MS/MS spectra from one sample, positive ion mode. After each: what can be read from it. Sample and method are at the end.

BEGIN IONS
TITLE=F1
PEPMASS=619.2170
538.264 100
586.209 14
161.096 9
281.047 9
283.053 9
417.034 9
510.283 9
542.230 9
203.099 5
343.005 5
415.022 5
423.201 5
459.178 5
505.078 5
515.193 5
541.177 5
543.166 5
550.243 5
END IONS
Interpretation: Candidate ion formulas, none certain: C30H34F3N4O5S+, score 0.16. Elutes at 1.1 min.

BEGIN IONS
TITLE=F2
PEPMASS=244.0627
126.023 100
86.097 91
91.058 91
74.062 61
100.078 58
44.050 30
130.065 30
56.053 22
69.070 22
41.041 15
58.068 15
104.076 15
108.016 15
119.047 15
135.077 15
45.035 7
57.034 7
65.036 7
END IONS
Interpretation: By mass alone: 100.078 C5H10NO+, 86.097 C5H12N+, 69.070 C5H9+, 57.034 C3H5O+, 45.035 C2H5O+, 44.050 C2H6N+. Candidate ion formulas, none certain: C10H14NO4S+, score 0.36. Elutes at 1.0 min.

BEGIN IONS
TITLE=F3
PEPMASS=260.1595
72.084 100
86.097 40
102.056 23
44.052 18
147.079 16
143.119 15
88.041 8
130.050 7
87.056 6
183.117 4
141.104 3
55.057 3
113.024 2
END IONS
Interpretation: Best ion formula, uncertain: C11H22N3O4+. Some main peaks are unassigned, so the spectrum may be mixed. Elutes at 1.0 min.

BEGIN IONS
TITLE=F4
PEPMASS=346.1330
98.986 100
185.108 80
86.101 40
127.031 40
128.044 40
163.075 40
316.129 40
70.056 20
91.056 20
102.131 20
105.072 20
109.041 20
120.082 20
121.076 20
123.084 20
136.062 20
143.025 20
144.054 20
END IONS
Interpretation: Tentatively Phe-Ser-Ala, CC(NC(=O)C(CO)NC(=O)C(N)Cc1ccccc1)C(=O)O or a related isomer (C15H21N3O5, [M+Na]+). Another ion of the same compound would help confirm this. Elutes at 0.9 min.
Fragment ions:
91.056: C7H7+
105.072: C8H9+
109.041: C5H5N2O+
120.082: C8H10N+
136.062: C4H10NO4+
144.054: C6H7N3Na+
163.075: C8H12NaO2+
316.129: C14H19N3NaO4+ loss of CH2O

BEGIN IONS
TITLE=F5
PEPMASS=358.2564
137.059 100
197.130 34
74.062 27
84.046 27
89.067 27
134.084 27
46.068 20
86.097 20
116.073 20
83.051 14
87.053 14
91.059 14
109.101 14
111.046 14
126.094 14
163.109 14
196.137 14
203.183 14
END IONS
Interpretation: By mass alone: 126.094 C7H12NO+, 116.073 C5H10NO2+, 86.097 C5H12N+, 84.046 C4H6NO+, 83.051 C5H7O+. Elutes at 1.0 min.

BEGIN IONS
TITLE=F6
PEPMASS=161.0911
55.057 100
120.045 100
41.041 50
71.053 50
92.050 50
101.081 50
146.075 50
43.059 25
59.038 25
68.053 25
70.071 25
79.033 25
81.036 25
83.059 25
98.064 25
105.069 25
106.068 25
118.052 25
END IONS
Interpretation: Best ion formula, uncertain: C6H13N2O3+. This spectrum alone may not be enough to confirm it. Some main peaks are unassigned, so the spectrum may be mixed. Elutes at 0.9 min.

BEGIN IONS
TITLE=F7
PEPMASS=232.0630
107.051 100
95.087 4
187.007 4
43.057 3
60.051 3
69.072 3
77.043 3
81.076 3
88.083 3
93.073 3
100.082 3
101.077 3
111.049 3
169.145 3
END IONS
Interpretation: Candidate ion formulas, none certain: C12H11ClN3+, score 0.41; C9H14NO4S+, score 0.13. Elutes at 0.9 min.

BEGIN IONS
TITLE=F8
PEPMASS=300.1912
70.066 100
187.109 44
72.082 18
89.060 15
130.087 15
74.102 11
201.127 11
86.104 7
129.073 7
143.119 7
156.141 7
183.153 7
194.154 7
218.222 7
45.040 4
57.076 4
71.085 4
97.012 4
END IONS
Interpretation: Ion C14H26N3O4+, likely [M+H]+ of C14H25N3O4; structure open. Elutes at 1.1 min.
Candidates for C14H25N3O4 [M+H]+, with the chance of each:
Ile-Pro-Ala, CCC(C)C(N)C(=O)N1CCCC1C(=O)NC(C)C(=O)O 0.14
Leu-Pro-Ala, CC(C)CC(N)C(=O)N1CCCC1C(=O)NC(C)C(=O)O 0.08
Ala-Pro-Ile, CCC(C)C(NC(=O)C1CCCN1C(=O)C(C)N)C(=O)O 0.06
not listed 0.72
Fragment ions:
70.066: C4H8N+
72.082: C4H10N+
130.087: C6H12NO2+
143.119: C7H15N2O+
156.141: C9H18NO+
187.109: C8H15N2O3+
194.154: C12H20NO+

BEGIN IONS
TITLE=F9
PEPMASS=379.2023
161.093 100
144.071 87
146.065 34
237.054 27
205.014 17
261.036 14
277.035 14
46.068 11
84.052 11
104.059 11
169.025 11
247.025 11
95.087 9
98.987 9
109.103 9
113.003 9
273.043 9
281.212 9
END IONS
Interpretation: By mass alone: 161.093 C6H13N2O3+, 109.103 C8H13+, 95.087 C7H11+. The spectrum may be mixed. Elutes at 1.0 min.

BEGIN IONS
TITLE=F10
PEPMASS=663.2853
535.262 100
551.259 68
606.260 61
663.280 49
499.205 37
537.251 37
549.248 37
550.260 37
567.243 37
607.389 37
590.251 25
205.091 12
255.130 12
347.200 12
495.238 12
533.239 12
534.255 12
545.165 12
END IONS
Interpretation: Candidate ion formulas, none certain: C25H47N2O18+, score 0.08. Elutes at 1.1 min.

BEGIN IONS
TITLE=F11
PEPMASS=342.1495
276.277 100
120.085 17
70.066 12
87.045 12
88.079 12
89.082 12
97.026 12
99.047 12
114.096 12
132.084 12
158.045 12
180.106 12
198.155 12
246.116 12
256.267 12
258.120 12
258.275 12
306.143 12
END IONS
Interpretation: By mass alone: 87.045 C4H7O2+, 70.066 C4H8N+. Elutes at 1.1 min.

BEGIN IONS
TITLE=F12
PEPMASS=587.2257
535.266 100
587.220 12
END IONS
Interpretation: Best ion formula, uncertain: C26H36N4NaO10+. Another ion of the same compound would help confirm this. Some main peaks are unassigned, so the spectrum may be mixed. Elutes at 1.0 min.

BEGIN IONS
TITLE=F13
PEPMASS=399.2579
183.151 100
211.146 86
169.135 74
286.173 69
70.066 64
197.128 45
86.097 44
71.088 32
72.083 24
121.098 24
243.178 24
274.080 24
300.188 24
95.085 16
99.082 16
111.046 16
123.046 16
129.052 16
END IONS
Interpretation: Ion C19H35N4O5+, likely [M+H]+ of C19H34N4O5; structure open. Likely class: Polypeptides. Elutes at 1.0 min.
Candidates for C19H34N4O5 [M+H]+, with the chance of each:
CCC(C)C(N)C(=O)N1CCCC1C(=O)NC(C(=O)NC(C)C(=O)O)C(C)C (in silico) 0.05
CC(C)CC(N)C(=O)N1CCCC1C(=O)NC(C(=O)NC(C)C(=O)O)C(C)C (in silico) 0.05
not listed 0.90
Fragment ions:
70.066: C4H8N+
71.088: C5H11+
72.083: C4H10N+
86.097: C5H12N+
95.085: C7H11+
99.082: C6H11O+
111.046: C6H7O2+
121.098: C4H13N2O2+
123.046: C7H7O2+
169.135: C9H17N2O+
183.151: C10H19N2O+
197.128: C5H17N4O4+
211.146: C11H19N2O2+
243.178: C17H23O+

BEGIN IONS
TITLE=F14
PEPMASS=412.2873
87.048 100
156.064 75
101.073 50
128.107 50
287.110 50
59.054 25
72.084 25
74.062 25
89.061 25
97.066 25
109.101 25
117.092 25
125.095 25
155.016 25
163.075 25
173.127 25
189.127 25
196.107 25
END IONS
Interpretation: By mass alone: 101.073 C4H9N2O+, 89.061 C4H9O2+. Elutes at 1.0 min.

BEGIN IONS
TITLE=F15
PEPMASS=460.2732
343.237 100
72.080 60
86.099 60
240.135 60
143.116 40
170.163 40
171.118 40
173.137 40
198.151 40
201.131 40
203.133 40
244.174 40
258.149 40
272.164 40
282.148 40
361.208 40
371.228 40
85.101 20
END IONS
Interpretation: By mass alone: 86.099 C5H12N+, 85.101 C6H13+, 72.080 C4H10N+. Elutes at 1.1 min.

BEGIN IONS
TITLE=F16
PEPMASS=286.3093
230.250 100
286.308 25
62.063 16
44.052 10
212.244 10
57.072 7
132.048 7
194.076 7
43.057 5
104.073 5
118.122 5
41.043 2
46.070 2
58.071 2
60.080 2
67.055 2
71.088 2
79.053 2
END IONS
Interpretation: Best ion formula, uncertain: C18H40NO+. This spectrum alone may not be enough to confirm it. Elutes at 1.0 min.
Fragment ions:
118.122: C6H16NO+
230.250: C14H32NO+ loss of C4H8

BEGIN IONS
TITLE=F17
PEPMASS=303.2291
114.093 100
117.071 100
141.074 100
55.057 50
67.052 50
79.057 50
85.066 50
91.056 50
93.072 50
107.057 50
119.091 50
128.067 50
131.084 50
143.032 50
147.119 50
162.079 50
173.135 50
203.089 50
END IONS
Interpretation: Best ion formula, uncertain: C20H31O2+. Another ion of the same compound would help confirm this. Some main peaks are unassigned, so the spectrum may be mixed. Elutes at 1.1 min.

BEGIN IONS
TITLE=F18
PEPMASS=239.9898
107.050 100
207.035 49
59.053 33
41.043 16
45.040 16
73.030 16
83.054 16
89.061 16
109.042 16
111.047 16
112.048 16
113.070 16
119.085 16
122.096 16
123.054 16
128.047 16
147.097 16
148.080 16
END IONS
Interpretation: By mass alone: 73.030 C3H5O2+. Elutes at 0.9 min.

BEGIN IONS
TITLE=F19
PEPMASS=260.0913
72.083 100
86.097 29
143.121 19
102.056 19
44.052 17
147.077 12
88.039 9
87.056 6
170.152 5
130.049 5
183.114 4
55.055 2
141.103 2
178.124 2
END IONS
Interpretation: By mass alone: 102.056 C4H8NO2+, 88.039 C3H6NO2+, 87.056 C3H7N2O+, 86.097 C5H12N+, 72.083 C4H10N+. Elutes at 1.0 min.

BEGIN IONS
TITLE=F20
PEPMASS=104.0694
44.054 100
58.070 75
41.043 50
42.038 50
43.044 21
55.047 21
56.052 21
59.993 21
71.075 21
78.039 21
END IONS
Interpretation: Best ion formula, uncertain: C4H10NO2+. Some main peaks are unassigned, so the spectrum may be mixed. Elutes at 1.0 min.

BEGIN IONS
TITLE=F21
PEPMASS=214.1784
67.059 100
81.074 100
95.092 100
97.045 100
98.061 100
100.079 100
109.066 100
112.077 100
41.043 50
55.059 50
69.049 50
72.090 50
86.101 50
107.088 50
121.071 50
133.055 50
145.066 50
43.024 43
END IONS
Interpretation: Best ion formula, uncertain: C12H24NO2+. Some main peaks are unassigned, so the spectrum may be mixed. Elutes at 0.9 min.

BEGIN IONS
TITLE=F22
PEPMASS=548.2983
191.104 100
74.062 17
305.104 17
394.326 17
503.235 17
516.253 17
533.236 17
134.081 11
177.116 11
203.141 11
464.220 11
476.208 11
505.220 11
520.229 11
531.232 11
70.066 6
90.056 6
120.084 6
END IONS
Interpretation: By mass alone: 134.081 C5H12NO3+, 90.056 C3H8NO2+, 70.066 C4H8N+. Elutes at 1.0 min.

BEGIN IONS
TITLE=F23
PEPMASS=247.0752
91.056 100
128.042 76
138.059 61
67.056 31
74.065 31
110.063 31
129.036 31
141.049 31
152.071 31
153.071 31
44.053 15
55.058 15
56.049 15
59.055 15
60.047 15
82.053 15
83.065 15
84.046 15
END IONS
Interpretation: By mass alone: 84.046 C4H6NO+, 56.049 C3H6N+. Elutes at 1.0 min.

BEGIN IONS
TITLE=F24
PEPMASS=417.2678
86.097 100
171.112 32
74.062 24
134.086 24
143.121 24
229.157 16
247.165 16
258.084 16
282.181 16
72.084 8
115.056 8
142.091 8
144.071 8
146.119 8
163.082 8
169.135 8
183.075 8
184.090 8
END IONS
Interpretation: Best ion formula, uncertain: C19H37N4O6+. Another ion of the same compound would help confirm this. Elutes at 1.0 min.
Fragment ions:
86.097: C5H12N+
115.056: C9H7+
146.119: C7H16NO2+
169.135: C9H17N2O+
229.157: C11H21N2O3+

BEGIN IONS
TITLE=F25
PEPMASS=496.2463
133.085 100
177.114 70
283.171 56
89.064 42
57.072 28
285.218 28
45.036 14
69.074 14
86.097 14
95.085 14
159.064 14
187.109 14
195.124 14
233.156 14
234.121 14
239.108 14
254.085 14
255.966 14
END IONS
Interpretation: By mass alone: 86.097 C5H12N+. Elutes at 0.9 min.

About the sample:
Organism: Haliotis discus hannai
Mass spectrometer: ABI Sciex 5600 TripleTOF
Run details: method: positive ion mode, HILIC; acclimation: 30 °C for 62 days; material: hepatopancreas; treatment: 31 °C acute heat for 3 hours; chromatography: HILIC; Acquity UPLC BEH Amide (100 x 2.1mm, 1.7µm); heat exposure: group H exposure to 31°C for 3hours
Study: Metabolomics Adaptation of Juvenile Pacific Abalone Haliotis discus hannai to Heat Stress
Accession: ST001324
